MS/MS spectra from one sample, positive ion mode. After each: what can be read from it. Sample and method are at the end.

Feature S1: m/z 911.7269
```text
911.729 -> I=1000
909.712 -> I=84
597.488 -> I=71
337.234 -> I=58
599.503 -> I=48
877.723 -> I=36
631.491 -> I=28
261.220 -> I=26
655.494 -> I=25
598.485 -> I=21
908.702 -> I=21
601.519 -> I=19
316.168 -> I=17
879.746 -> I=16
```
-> No annotation. Retention time: 10.8 min.

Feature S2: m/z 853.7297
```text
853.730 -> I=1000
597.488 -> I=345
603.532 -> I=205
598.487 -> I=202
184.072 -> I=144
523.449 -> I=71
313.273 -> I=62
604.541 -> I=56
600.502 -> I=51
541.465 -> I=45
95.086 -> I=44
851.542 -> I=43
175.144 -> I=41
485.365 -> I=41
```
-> Small ions: 95.086 C7H11+. Retention time: 10.9 min.

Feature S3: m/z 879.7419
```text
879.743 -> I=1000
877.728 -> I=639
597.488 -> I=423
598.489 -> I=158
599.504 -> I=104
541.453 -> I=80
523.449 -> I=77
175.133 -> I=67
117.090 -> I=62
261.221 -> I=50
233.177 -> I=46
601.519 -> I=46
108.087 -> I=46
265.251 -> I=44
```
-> Ion formula probably C57H99O6+. Retention time: 10.9 min.

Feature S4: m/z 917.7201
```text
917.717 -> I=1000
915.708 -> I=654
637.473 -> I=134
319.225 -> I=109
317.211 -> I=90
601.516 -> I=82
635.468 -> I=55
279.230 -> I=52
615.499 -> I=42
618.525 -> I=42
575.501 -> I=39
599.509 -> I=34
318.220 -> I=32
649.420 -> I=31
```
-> Ion formula probably C57H98NaO7+. Retention time: 11.3 min.

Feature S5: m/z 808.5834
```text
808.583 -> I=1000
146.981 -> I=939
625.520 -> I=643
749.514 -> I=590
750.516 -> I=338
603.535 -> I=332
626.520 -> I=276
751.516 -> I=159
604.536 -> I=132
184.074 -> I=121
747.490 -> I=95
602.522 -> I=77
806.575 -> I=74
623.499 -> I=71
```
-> Likely formula C44H84NO8P ([M+Na]+, ion C44H84NNaO8P+). Retention time: 12.5 min.
Assigned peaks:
- 146.981 = C2H5NaO4P+
- 750.516 = C41H76NaO8P+•
- 808.583 = C44H84NNaO8P+ precursor

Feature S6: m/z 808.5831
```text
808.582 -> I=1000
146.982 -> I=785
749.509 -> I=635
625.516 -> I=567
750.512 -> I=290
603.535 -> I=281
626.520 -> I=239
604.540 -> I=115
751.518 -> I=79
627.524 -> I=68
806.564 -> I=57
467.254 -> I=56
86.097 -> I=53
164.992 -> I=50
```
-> Likely formula C44H84NO8P ([M+Na]+, ion C44H84NNaO8P+). Retention time: 13.2 min.
Assigned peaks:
- 86.097 = C5H12N+
- 146.982 = C2H5NaO4P+
- 164.992 = C2H7NaO5P+
- 467.254 = C23H41NaO6P+
- 749.509 = C41H75NaO8P+ loss of C3H9N
- 808.582 = C44H84NNaO8P+ precursor

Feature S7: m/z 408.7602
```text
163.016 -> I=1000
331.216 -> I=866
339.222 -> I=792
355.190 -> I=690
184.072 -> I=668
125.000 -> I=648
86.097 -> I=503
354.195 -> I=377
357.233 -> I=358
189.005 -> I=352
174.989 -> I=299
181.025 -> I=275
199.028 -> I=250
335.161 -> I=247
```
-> Small ions: 86.097 C5H12N+. Retention time: 13.2 min.

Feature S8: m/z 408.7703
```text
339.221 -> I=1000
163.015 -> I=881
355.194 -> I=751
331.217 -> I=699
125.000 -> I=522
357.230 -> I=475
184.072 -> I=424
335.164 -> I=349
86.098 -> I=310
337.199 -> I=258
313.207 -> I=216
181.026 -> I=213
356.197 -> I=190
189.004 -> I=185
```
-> No confident match or formula. Retention time: 13.2 min.

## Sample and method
Source given for the study: food metagenome
Instrument: maXis
Material: food
Extract: ethanol-water
Method: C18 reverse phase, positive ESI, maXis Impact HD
Project: GFOP - Food - Plate1-26;28
Tags: Food, Global FoodOmics, GFOP, Beverage
